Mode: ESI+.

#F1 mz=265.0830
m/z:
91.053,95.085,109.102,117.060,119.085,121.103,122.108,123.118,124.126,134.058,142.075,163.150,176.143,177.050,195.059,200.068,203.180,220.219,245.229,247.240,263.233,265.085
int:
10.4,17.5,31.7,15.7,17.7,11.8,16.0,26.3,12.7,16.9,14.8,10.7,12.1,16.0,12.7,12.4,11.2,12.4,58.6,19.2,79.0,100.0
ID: By mass alone: 119.085 C9H11+, 95.085 C7H11+, 91.053 C7H7+. RT 9.4 min.

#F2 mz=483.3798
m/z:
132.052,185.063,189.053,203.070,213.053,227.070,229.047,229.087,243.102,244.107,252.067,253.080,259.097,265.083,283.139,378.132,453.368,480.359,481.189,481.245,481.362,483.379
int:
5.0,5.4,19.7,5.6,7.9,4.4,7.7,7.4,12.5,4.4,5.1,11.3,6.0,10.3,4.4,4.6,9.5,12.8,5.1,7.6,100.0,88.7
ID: Tentative composition C30H52NaO3+. A better scan would help confirm this. RT 9.6 min.

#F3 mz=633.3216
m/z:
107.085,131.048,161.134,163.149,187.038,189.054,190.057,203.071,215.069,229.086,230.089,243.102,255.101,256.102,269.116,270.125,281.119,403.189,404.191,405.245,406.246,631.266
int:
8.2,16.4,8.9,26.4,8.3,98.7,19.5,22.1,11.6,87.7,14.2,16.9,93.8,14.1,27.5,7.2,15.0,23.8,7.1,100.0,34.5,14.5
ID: By mass alone: 107.085 C8H11+. RT 9.7 min.

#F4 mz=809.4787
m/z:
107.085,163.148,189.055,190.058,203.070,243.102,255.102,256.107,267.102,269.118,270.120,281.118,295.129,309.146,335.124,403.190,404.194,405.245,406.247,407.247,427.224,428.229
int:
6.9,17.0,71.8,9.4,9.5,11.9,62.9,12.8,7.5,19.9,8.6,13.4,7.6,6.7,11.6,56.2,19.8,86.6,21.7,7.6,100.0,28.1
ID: The ion at 405.245 would be the monomer if this is a proton-bound dimer. By mass alone: 163.148 C12H19+, 107.085 C8H11+. RT 9.7 min.

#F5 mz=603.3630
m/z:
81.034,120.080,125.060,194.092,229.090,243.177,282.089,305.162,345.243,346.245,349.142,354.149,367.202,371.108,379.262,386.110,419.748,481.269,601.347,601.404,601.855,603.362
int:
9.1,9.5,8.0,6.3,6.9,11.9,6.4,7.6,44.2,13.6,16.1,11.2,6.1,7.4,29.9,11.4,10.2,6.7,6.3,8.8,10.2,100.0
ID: By mass alone: 125.060 C7H9O2+, 120.080 C8H10N+, 81.034 C5H5O+. Often a marker: 120.080 (phenylalanine immonium); isomers are possible. RT 9.9 min.

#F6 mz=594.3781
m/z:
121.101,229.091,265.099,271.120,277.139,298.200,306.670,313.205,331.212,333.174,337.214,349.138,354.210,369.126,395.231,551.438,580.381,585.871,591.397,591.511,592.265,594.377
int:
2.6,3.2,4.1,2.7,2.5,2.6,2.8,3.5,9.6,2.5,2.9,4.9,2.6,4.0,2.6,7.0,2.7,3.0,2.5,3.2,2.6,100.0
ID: By mass alone: 121.101 C9H13+. RT 9.9 min.

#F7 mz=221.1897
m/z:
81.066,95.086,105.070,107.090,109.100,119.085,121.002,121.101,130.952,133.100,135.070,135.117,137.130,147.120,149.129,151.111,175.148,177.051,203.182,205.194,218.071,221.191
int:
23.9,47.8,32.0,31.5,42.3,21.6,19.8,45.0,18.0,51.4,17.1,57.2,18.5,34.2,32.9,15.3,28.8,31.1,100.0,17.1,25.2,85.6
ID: Ion formula C15H25O+; adduct and structure open. RT 10.0 min.

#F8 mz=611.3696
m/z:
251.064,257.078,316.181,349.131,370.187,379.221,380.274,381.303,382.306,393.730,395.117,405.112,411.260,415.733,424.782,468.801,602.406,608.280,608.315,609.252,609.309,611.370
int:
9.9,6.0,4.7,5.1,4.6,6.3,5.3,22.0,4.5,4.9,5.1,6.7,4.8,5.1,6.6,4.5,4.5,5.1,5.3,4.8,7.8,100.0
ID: Unassigned. RT 10.1 min.

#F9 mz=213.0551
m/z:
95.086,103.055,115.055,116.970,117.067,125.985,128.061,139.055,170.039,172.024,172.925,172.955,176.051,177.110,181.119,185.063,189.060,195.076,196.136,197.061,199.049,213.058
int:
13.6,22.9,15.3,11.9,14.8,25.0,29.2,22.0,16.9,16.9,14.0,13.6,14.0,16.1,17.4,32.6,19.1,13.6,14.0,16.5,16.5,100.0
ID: Neutral losses: C2H2O3 to 139.055. By mass alone: 115.055 C9H7+, 103.055 C8H7+. RT 10.3 min.

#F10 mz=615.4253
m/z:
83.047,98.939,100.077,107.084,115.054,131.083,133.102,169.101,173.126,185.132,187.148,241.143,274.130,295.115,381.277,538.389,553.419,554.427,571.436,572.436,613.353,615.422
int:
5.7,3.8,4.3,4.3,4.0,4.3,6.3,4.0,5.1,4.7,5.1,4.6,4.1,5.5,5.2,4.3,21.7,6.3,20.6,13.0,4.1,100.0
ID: Tentative composition C37H59O7+. A better scan would help confirm this. RT 10.3 min.

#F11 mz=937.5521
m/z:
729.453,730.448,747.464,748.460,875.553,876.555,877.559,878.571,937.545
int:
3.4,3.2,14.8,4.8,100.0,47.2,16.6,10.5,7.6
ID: Tentative composition C48H82NaO16+. Confidence 0.58. RT 10.7 min.
Peaks:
  m/z 937.545 C48H82NaO16+ (precursor)
  m/z 875.553 C47H80NaO13+ (CH2O3 lost)
Possible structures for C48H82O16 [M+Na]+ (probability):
  COC1CCC(OC2(C)C(O)C(C)C(O)(C(C)C(=O)O)OC2C(C)C2CC(OC)C(C)C3(CCC(C)(C4CCC(C)(C5CCC(C6OC(C)(O)C(C)C(OC)C6C)O5)O4)O3)O2)OC1C (19%)
  COC1CCC(OC2CC(C)(C3CCC(C4OC(C)(O)C(C)CC4C)O3)OC2C2(C)CC(C)C3(OC(CC4OC(O)(C(C)C(=O)O)C(C)C(OC)C4OC)CC(OC)C3C)O2)OC1C (7%)
  other (74%)

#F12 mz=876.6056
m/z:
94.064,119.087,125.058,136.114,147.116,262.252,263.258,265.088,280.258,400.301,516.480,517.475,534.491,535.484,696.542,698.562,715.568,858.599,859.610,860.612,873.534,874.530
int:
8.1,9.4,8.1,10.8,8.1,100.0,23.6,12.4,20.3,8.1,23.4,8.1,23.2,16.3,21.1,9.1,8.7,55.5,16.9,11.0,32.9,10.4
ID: Neutral losses: C6H12O6 to 696.542. By mass alone: 147.116 C11H15+. RT 10.7 min.

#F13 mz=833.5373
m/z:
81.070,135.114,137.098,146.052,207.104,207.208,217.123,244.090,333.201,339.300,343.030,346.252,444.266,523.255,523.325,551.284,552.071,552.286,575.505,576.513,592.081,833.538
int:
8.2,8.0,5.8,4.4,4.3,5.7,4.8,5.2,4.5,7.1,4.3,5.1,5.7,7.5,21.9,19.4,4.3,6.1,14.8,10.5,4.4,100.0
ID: By mass alone: 81.070 C6H9+. RT 10.7 min.

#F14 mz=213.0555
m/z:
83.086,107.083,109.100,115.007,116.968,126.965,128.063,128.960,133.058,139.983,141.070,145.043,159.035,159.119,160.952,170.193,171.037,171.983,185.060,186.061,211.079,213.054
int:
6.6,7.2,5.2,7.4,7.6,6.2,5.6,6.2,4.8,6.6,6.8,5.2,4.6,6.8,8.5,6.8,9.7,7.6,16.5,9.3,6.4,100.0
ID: Tentative composition C13H9O3+. A better scan would help confirm this. RT 10.9 min.

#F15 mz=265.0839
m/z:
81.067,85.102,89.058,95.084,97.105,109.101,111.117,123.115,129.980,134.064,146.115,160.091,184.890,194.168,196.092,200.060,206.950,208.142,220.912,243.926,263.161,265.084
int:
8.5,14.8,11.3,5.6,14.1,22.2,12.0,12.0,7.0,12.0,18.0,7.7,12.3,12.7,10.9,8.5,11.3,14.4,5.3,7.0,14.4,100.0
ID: Tentative composition C15H14NaO3+. RT 10.9 min.

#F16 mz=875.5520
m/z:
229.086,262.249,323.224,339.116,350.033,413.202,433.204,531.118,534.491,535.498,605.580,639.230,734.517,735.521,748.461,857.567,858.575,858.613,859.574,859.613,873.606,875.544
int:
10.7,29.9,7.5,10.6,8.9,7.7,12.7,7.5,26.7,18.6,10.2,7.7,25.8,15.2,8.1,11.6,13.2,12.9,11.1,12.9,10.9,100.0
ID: No annotation. RT 10.9 min.

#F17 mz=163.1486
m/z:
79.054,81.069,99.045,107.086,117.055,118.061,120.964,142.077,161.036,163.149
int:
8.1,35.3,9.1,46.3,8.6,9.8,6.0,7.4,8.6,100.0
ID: Ion formula C12H19+; adduct and structure open. A better scan would help confirm this. Confidence 0.98. RT 11.0 min.
Peaks:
  m/z 163.149 C12H19+ (precursor)
  m/z 107.086 C8H11+ (C4H8 lost)
  m/z 81.069 C6H9+ (C6H10 lost)
  m/z 79.054 C6H7+ (C6H12 lost)

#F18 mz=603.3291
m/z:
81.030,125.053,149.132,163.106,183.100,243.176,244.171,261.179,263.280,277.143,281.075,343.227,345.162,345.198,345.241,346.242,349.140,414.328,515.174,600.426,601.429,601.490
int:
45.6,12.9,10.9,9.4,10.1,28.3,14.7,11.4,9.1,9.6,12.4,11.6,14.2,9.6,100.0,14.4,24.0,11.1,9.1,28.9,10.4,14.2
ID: By mass alone: 149.132 C11H17+. RT 11.0 min.

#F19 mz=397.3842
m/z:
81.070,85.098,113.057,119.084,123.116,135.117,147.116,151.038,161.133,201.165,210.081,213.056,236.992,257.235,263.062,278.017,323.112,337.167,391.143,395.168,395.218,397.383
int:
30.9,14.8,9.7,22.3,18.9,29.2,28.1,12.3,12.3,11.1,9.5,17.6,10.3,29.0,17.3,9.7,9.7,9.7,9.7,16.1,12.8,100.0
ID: Tentative composition C29H49+. A better scan would help confirm this. RT 11.0 min.

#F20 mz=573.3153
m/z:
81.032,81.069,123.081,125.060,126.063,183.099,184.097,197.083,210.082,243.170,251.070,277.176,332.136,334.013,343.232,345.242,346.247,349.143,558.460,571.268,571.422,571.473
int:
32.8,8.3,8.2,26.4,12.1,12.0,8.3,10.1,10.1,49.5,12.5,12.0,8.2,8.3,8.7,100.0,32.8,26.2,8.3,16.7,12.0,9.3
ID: By mass alone: 125.060 C7H9O2+, 123.081 C8H11O+. RT 11.3 min.

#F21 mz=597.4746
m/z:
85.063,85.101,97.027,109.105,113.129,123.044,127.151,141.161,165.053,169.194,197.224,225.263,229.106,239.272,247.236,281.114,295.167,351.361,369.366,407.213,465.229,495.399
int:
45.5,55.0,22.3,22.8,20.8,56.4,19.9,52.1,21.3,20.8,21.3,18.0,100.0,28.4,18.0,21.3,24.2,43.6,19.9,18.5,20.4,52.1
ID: By mass alone: 169.194 C12H25+, 85.101 C6H13+. RT 11.5 min.

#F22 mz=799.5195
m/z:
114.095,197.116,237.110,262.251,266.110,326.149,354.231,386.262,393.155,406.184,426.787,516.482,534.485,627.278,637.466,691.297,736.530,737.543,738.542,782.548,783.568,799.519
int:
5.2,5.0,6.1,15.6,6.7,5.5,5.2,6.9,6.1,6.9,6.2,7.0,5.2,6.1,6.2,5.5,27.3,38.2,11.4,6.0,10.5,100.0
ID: Neutral losses: C6H10O5 to 637.466. RT 11.5 min.

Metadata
Source: Citrus sinensis
Mass spectrometer: maXis 4G
Preparation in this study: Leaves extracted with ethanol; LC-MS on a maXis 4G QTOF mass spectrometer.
Material: leaf
Extract: ethanol
Method: maXis 4G LC-MS
Data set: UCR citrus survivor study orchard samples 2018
